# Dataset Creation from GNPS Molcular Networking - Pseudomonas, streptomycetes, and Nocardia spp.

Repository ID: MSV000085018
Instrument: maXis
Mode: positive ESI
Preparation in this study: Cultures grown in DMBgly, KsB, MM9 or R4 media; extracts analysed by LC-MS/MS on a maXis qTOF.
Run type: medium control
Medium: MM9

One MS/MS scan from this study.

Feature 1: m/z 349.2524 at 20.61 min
69.0701 = 3 = C5H9+; 70.0652 = 11 = C4H8N+; 72.0807 = 11 = C4H10N+; 84.9600 = 7; 86.0964 = 3 = C5H12N+; 116.0714 = 4 = C5H10NO2+; 120.0820 = 4; 136.1124 = 41 = C9H14N+;
137.1154 = 6; 202.1084 = 6; 265.1213 = 4; 283.1324 = 8; 297.1367 = 3; 301.1450 = 13; 303.2434 = 13 = C19H31N2O+ (CH2O2 lost); 304.2459 = 3;
311.1260 = 3; 319.1544 = 10; 329.1385 = 7; 345.1580 = 5; 347.1512 = 7; 349.2492 = 100 = precursor
ID: Ion formula probably C20H33N2O3+.
